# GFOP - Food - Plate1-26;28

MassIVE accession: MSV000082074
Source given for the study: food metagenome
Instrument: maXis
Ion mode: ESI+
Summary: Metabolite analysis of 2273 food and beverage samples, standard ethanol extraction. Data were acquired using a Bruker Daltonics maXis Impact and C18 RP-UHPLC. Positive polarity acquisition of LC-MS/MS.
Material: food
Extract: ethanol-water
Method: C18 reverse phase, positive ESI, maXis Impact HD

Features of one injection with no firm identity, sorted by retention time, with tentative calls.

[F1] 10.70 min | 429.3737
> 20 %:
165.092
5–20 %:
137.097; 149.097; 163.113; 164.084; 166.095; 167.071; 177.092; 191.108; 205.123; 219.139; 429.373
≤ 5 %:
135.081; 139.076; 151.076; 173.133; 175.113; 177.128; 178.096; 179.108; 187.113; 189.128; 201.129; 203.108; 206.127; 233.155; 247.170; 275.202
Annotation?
Tentative composition C29H49O2+. Confidence 0.58.
Peak formulas, by exact mass: 137.097: C9H13O+; 149.097: C10H13O+; 163.113: C11H15O+; 165.092: C10H13O2+; 175.113: C12H15O+; 177.092: C11H13O2+; 191.108: C12H15O2+; 205.123: C13H17O2+; 219.139: C14H19O2+; 233.155: C15H21O2+; 429.373: C29H49O2+ precursor
Chance of each structure: Cc1c(C)c2c(c(C)c1O)C=CC(C)(CCCC(C)CCCC(C)CCCC(C)C)O2 as [M+H]+, p=0.30; Tocopherylquinone, CC1=C(C)C(=O)C(CCC(C)(O)CCCC(C)CCCC(C)CCCC(C)C)=C(C)C1=O as [M+H-H2O]+, p=0.07; something else, p=0.63

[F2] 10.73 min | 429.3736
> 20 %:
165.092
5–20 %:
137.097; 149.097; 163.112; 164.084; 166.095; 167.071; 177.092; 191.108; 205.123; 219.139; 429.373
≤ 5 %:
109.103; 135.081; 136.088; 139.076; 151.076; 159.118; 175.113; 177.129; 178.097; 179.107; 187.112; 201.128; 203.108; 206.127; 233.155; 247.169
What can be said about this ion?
Tentative composition C29H49O2+. Confidence 0.58.
Peak formulas, by exact mass: 137.097: C9H13O+; 149.097: C10H13O+; 151.076: C9H11O2+; 163.112: C11H15O+; 164.084: C10H12O2+•; 165.092: C10H13O2+; 175.113: C12H15O+; 177.092: C11H13O2+; 191.108: C12H15O2+; 205.123: C13H17O2+; 219.139: C14H19O2+; 429.373: C29H49O2+ precursor
Chance of each structure: Cc1c(C)c2c(c(C)c1O)C=CC(C)(CCCC(C)CCCC(C)CCCC(C)C)O2 as [M+H]+, p=0.30; Tocopherylquinone, CC1=C(C)C(=O)C(CCC(C)(O)CCCC(C)CCCC(C)CCCC(C)C)=C(C)C1=O as [M+H-H2O]+, p=0.07; something else, p=0.63

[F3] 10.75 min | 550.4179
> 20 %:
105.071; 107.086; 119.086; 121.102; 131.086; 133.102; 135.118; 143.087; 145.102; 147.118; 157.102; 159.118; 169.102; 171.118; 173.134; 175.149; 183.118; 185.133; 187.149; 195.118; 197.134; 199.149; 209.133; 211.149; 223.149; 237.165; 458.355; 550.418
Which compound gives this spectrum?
By mass alone: 173.134 C13H17+, 171.118 C13H15+, 169.102 C13H13+, 159.118 C12H15+, 157.102 C12H13+, 147.118 C11H15+, 145.102 C11H13+, 143.087 C11H11+, 135.118 C10H15+, 133.102 C10H13+, 131.086 C10H11+, 121.102 C9H13+, 119.086 C9H11+, 107.086 C8H11+, 105.071 C8H9+.

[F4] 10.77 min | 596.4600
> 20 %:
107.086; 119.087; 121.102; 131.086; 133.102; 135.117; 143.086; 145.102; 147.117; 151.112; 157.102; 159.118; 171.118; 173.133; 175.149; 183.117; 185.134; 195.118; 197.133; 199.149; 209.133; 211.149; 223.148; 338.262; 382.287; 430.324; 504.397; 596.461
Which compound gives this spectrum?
By mass alone: 173.133 C13H17+, 171.118 C13H15+, 159.118 C12H15+, 157.102 C12H13+, 147.117 C11H15+, 145.102 C11H13+, 143.086 C11H11+, 135.117 C10H15+, 133.102 C10H13+, 131.086 C10H11+, 121.102 C9H13+, 119.087 C9H11+, 107.086 C8H11+. Formula candidates: C40H58N3O+ 0.13.

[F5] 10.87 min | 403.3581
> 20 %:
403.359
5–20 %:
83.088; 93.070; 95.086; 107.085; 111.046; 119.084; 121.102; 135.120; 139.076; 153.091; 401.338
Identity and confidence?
Tentatively 25-Hydroxycholesterol, CC(CCCC(C)(C)O)C1CCC2C3CC=C4CC(O)CCC4(C)C3CCC12C or a related isomer (C27H46O2, [M+H]+). Confidence 0.66.
Peak formulas, by exact mass: 93.070: C7H9+; 95.086: C7H11+; 107.085: C8H11+; 111.046: C6H7O2+; 121.102: C9H13+; 139.076: C8H11O2+; 153.091: C9H13O2+; 403.359: C27H47O2+ precursor
Chance of each structure for C27H46O2 [M+H]+: 22R-hydroxycholesterol (LMST01010086), CC(C)CCC(O)C(C)C1CCC2C3CC=C4CC(O)CCC4(C)C3CCC12C, p=0.30; 25-Hydroxycholesterol, CC(CCCC(C)(C)O)C1CCC2C3CC=C4CC(O)CCC4(C)C3CCC12C, p=0.13; cholest-5-ene-3beta,24-diol, CC(C)C(O)CCC(C)C1CCC2C3CC=C4CC(O)CCC4(C)C3CCC12C, p=0.12; 4beta-hydroxy-cholesterol (LMST01010014), CC(C)CCCC(C)C1CCC2C3CC=C4C(O)C(O)CCC4(C)C3CCC12C, p=0.11; 26-hydroxycholesterol, CC(CO)CCCC(C)C1CCC2C3CC=C4CC(O)CCC4(C)C3CCC12C, p=0.10; something else, p=0.24

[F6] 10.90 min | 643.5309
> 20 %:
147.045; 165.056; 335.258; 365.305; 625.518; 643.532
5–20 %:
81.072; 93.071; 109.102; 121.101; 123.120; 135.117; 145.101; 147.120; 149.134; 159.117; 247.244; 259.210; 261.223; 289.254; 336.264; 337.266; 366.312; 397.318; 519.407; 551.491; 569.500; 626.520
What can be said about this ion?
Likely formula C41H70O5 ([M+H]+, ion C41H71O5+). Class: Glycerolipids. Confidence 0.91.
Peak formulas, by exact mass: 93.071: C7H9+; 109.102: C8H13+; 121.101: C9H13+; 135.117: C10H15+; 145.101: C11H13+; 147.045: C9H7O2+; 165.056: C9H9O3+; 247.244: C18H31+; 261.223: C18H29O+; 289.254: C20H33O+; 519.407: C32H55O5+; 643.532: C41H71O5+ precursor

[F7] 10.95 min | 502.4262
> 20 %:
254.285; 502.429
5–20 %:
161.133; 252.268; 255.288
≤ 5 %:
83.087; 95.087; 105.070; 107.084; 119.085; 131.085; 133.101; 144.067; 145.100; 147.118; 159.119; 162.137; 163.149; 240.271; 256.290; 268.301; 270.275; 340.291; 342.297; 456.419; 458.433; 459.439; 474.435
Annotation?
Formula candidates: C32H56NO3+ 0.86. If right, neutral C32H55NO3, [M+H]+. Assuming C32H56NO3+: assigned ions: 254.285 C17H36N+, 161.133 C12H17+.

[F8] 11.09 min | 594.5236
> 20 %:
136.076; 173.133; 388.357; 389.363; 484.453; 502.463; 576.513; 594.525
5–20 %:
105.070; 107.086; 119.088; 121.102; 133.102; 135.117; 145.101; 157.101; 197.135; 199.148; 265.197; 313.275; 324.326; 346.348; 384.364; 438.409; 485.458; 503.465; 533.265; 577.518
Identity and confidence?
Neutral losses: H2O to 576.513. By mass alone: 173.133 C13H17+, 135.117 C10H15+, 133.102 C10H13+, 121.102 C9H13+, 107.086 C8H11+. Formula candidates: C33H73NO5P+ 0.17; C38H69NNaO2+ 0.12.

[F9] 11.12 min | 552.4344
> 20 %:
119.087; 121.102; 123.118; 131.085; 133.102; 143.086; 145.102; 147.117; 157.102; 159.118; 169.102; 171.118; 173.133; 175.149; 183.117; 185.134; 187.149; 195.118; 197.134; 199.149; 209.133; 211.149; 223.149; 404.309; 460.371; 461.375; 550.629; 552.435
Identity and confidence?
By mass alone: 173.133 C13H17+, 171.118 C13H15+, 169.102 C13H13+, 159.118 C12H15+, 157.102 C12H13+, 145.102 C11H13+, 143.086 C11H11+, 133.102 C10H13+, 123.118 C9H15+, 121.102 C9H13+.

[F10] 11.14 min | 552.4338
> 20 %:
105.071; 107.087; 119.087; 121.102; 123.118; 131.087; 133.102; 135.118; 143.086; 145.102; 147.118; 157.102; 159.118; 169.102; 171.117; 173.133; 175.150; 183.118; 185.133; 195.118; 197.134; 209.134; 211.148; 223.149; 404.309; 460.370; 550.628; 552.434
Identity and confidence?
By mass alone: 173.133 C13H17+, 171.117 C13H15+, 169.102 C13H13+, 159.118 C12H15+, 157.102 C12H13+, 147.118 C11H15+, 145.102 C11H13+, 143.086 C11H11+, 135.118 C10H15+, 133.102 C10H13+, 131.087 C10H11+, 123.118 C9H15+, 121.102 C9H13+, 119.087 C9H11+, 105.071 C8H9+.

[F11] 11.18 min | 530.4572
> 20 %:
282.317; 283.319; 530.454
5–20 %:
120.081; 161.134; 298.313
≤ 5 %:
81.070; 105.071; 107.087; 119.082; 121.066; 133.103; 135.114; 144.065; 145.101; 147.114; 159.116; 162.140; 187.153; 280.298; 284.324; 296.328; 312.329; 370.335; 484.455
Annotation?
Formula candidates: C34H60NO3+ 0.81. If right, neutral C34H59NO3, [M+H]+. Assuming C34H60NO3+: assigned ions: 298.313 C19H40NO+, 282.317 C19H40N+, 161.134 C12H17+, 120.081 C8H10N+, 107.087 C8H11+.

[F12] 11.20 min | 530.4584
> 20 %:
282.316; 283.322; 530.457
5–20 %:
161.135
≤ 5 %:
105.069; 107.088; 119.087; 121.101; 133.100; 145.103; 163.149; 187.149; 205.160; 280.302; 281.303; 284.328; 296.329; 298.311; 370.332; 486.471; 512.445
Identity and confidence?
Formula candidates: C34H60NO3+ 0.91. If right, neutral C34H59NO3, [M+H]+. Assuming C34H60NO3+: main product ions: 298.311 C19H40NO+, 282.316 C19H40N+, 145.103 C11H13+.

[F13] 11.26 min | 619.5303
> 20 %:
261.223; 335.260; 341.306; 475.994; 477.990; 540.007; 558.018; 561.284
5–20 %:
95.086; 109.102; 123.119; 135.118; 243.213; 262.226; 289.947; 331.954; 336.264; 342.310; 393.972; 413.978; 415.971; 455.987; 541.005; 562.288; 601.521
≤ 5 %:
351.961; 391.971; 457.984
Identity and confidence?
The ion is C39H71O5+. Some main peaks are unassigned, so the spectrum may be mixed.

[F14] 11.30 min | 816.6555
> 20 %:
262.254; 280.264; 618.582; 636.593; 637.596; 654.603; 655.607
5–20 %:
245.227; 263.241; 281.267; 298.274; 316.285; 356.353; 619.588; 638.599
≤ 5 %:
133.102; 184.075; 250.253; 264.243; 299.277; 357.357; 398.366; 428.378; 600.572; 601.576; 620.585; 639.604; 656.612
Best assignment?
Neutral losses: C6H10O5 to 654.603, C6H12O6 to 636.593.

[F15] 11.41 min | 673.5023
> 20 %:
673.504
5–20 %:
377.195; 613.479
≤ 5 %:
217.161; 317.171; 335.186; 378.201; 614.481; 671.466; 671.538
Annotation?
Tentative composition C39H70NaO7+. This scan alone may not settle the call.

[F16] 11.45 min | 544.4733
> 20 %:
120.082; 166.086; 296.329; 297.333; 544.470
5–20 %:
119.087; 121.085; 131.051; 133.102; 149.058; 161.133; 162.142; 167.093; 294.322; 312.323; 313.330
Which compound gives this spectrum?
By mass alone: 133.102 C10H13+, 120.082 C8H10N+, 119.087 C9H11+. Often a marker: 120.082 (phenylalanine immonium); isomers are possible.

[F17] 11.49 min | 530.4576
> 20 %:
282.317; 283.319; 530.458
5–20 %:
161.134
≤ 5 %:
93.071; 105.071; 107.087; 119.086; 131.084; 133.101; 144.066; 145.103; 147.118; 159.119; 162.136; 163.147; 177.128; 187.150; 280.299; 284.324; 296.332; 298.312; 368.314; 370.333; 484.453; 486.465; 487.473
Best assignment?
Formula candidates: C34H60NO3+ 0.78. If right, neutral C34H59NO3, [M+H]+. Assuming C34H60NO3+: main product ions: 282.317 C19H40N+, 161.134 C12H17+, 119.086 C9H11+, 105.071 C8H9+.

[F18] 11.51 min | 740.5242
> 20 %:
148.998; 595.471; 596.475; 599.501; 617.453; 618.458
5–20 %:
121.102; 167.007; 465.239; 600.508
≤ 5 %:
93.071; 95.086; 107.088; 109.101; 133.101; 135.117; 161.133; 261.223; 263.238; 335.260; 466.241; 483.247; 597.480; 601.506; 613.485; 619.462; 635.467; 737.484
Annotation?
Tentative composition C41H75NO8P+. This scan alone may not settle the call.

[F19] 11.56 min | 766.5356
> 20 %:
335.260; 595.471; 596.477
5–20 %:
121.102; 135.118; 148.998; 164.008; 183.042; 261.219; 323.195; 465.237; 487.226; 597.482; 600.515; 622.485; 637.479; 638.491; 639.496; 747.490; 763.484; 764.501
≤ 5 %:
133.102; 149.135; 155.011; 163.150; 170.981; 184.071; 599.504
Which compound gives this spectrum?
Tentative composition C43H77NO8P+. Confidence 0.77.
Peak formulas, by exact mass: 121.102: C9H13+; 133.102: C10H13+; 135.118: C10H15+; 335.260: C21H35O3+; 595.471: C32H68O7P+; 637.479: C41H66O3P+; 639.496: C41H68O3P+
